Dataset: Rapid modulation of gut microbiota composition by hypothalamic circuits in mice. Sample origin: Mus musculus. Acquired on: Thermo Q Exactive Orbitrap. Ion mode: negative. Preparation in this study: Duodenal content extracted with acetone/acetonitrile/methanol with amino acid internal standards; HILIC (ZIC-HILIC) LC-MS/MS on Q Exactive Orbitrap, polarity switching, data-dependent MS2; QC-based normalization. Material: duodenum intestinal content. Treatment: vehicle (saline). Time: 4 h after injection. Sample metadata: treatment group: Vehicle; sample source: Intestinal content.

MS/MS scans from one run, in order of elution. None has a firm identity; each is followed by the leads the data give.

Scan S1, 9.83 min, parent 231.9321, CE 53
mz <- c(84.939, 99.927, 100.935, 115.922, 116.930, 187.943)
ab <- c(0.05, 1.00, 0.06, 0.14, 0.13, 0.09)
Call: Reads as inorganic or metal-containing ion. Estimated probability 0.80.

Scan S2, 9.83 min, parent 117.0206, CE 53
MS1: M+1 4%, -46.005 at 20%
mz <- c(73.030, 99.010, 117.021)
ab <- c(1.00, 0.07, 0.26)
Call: Ion formula probably C5HN4-. This ion alone may not settle the call.

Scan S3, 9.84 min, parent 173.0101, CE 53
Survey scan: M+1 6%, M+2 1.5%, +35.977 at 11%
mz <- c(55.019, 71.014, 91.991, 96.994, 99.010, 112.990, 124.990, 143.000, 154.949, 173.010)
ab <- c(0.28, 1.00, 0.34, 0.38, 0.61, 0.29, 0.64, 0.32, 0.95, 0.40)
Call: Ion formula probably C6H5O6-. Much of the strong signal is not assigned to this ion.

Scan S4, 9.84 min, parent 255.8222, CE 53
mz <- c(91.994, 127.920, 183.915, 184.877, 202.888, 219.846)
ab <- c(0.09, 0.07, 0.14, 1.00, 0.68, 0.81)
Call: Reads as inorganic or metal-containing ion. Estimated probability 0.80.

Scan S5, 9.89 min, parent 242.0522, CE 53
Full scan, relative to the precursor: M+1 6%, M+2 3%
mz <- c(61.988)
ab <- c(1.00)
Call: Ranked ion formulas (unconfirmed): C7H16NO4S2- (score 0.31, explains 65%); C6H12NO9- (score 0.11, explains 65%). Precursor loses C6H12O6 to 61.988.

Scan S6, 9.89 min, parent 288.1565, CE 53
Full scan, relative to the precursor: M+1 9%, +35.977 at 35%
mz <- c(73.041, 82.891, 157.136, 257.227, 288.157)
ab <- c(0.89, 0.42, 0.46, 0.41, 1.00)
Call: Likely formula C12H23N3O5 ([M-H]-, ion C12H22N3O5-). This scan alone may not settle the call. Estimated probability 0.89.
Peak formulas, by exact mass: 73.041: C2H5N2O-; 157.136: C8H17N2O- (C4H5NO4 lost); 288.157: C12H22N3O5- (precursor)

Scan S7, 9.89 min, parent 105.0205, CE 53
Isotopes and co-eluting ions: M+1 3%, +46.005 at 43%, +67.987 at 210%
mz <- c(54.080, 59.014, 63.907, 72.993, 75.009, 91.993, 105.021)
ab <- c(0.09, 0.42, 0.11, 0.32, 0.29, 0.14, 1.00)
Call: Precursor loses CH2O to 75.009, CH4O to 72.993. Fragments with one fitting formula: 75.009 C2H3O3-, 72.993 C2HO3-, 59.014 C2H3O2-.

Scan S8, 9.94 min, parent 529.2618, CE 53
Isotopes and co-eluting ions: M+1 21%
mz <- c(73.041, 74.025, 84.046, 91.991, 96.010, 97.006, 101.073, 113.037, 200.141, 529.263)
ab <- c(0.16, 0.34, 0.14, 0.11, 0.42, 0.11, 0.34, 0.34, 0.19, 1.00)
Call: Fragments with one fitting formula: 84.046 C4H6NO-, 74.025 C2H4NO2-, 73.041 C2H5N2O-. Possible markers: 74.025 (glycinate).

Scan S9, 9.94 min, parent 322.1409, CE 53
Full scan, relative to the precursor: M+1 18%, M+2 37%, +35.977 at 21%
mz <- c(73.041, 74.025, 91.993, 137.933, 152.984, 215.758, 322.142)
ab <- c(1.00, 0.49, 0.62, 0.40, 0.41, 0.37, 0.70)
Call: The ion is C15H20N3O5-. This scan alone may not settle the call.

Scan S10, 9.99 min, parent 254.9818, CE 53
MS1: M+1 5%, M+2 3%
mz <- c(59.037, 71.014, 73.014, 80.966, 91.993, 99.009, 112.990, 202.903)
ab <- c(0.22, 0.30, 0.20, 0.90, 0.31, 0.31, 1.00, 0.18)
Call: Ion formula probably C6H7O9S-. Estimated probability 0.50.
Peak formulas, by exact mass: 71.014: C3H3O2- (C3H4O7S lost); 80.966: HO3S- (C6H6O6 lost); 99.009: C4H3O3- (C2H4O6S lost)
Possible structures for C6H8O9S [M-H]- (probability): ascorbic acid 2-sulfate, O=C1OC(C(O)CO)C(O)=C1OS(=O)(=O)O, p=0.25; none of these, p=0.75

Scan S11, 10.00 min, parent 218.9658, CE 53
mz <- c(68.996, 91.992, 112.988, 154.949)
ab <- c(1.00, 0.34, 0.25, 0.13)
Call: Likely formula C3H2F6O2 ([M+Cl]-, ion C3H2ClF6O2-). Estimated probability 0.84.
Peak formulas, by exact mass: 68.996: CF3- (C2H2ClF3O2 lost)
Possible structures for C3H2F6O2 [M+Cl]- (probability): 1,1,1,3,3,3-hexafluoropropane-2,2-diol, OC(O)(C(F)(F)F)C(F)(F)F, p=0.57; none of these, p=0.43

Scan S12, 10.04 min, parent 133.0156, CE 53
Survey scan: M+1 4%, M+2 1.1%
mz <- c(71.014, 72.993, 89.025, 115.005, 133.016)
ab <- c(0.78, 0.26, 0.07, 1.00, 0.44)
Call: Ion formula probably C5HN4O-. This scan alone may not settle the call.

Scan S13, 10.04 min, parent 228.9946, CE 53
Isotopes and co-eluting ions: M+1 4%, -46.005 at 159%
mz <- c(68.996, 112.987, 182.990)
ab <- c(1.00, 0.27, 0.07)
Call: Ion formula probably C4H3F6O4-. Estimated probability 0.84.
Peak formulas, by exact mass: 68.996: CF3- (C3H3F3O4 lost); 182.990: C3HF6O2- (CH2O2 lost)

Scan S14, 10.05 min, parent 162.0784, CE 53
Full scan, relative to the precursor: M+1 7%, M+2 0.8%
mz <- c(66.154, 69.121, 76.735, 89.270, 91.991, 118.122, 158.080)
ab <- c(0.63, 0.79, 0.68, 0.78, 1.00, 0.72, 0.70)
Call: Ion formula probably C7H8N5-. Much of the strong signal is not assigned to this ion.

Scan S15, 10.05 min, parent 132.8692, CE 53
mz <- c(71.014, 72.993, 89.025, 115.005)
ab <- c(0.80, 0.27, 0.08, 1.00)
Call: Not annotated. The spectrum may be mixed.

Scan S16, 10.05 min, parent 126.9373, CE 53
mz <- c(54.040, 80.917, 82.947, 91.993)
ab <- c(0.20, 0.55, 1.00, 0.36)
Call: Reads as inorganic or metal-containing ion. Estimated probability 0.65.

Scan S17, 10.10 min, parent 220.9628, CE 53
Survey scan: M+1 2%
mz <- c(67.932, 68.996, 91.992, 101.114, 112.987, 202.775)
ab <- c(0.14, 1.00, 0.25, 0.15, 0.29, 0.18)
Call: Ion formula probably C3H2ClF6O2-. What was isolated is the M+2 isotope of that ion.

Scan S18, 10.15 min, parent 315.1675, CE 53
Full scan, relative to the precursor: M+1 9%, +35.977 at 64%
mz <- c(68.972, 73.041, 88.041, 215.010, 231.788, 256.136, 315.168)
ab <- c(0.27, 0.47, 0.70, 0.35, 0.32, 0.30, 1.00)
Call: The ion is C13H23N4O5-. This scan alone may not settle the call.

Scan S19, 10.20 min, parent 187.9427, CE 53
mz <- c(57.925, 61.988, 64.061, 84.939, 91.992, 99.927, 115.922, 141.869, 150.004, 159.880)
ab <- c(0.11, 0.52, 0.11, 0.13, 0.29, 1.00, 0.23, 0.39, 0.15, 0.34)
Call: Reads as inorganic or metal-containing ion. Estimated probability 0.80.

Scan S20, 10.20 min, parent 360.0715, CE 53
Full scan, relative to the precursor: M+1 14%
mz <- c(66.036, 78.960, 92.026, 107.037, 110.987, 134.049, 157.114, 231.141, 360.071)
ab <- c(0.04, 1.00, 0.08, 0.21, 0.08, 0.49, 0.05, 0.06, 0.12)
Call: Tentatively COP(=O)(O)OCC1OC(n2cnc3c(N)ncnc32)C(O)C1O (C11H16N5O7P, [M-H]-). Likely class: Purine nucleotides. Estimated probability 0.68.
Peak formulas, by exact mass: 78.960: O3P-; 92.026: C4H2N3-; 360.071: C11H15N5O7P- (precursor)
Possible structures for C11H16N5O7P [M-H]- (probability): COP(=O)(O)OCC1OC(n2cnc3c(N)ncnc32)C(O)C1O, p=0.68; COP(=O)(O)OC1C(CO)OC(n2cnc3c(N)ncnc32)C1O, p=0.07; 2'-O-methyladenosine 5'-monophosphate, COC1C(O)C(COP(=O)(O)O)OC1n1cnc2c(N)ncnc21, p=0.03; none of these, p=0.22

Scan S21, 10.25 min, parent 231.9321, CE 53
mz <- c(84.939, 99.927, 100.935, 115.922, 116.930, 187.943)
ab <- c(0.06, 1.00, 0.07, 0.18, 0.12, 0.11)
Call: Reads as inorganic or metal-containing ion. Estimated probability 0.80.

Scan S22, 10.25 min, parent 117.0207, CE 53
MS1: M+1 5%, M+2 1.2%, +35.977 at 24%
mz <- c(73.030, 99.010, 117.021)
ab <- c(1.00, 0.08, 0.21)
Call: Ion formula probably C5HN4-. This ion alone may not settle the call.

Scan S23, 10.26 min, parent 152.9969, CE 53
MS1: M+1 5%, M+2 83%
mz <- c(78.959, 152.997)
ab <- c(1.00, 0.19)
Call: Reads as inorganic or metal-containing ion. Estimated probability 0.65.

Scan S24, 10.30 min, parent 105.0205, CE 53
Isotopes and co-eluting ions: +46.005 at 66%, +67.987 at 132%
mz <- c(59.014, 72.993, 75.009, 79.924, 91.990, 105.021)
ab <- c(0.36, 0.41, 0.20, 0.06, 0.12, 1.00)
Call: Precursor loses CH2O to 75.009, CH4O to 72.993. Fragments with one fitting formula: 75.009 C2H3O3-, 72.993 C2HO3-, 59.014 C2H3O2-.

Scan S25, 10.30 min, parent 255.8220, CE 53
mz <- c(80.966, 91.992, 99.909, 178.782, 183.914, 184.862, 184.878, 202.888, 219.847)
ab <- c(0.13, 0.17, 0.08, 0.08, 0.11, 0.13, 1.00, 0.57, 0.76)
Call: Reads as inorganic or metal-containing ion. Estimated probability 0.80.

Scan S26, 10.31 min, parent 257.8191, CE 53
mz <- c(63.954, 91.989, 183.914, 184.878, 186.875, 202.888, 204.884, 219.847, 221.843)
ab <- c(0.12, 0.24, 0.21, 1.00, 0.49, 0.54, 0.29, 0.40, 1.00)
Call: Reads as inorganic or metal-containing ion. Estimated probability 0.80.

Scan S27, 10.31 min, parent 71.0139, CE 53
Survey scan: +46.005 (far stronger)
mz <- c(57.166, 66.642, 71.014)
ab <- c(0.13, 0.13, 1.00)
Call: Ion formula probably C3H3O2-. This scan alone may not settle the call.

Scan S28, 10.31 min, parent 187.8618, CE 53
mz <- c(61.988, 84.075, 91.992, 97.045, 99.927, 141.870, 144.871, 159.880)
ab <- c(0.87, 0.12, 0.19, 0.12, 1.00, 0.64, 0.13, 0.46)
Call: Reads as inorganic or metal-containing ion. Estimated probability 0.80. The spectrum may be mixed.

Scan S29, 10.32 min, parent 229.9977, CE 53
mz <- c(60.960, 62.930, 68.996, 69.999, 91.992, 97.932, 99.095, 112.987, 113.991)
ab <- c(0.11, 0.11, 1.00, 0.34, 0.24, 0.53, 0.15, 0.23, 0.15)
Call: Ion formula probably C4H3F6O4-. What was isolated is the M+1 isotope of that ion. The spectrum may be mixed.

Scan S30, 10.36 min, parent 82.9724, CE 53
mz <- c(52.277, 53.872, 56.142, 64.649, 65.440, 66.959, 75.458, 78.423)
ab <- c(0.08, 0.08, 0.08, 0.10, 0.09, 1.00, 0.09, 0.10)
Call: Reads as inorganic or metal-containing ion. This scan alone may not settle the call. Estimated probability 0.78.
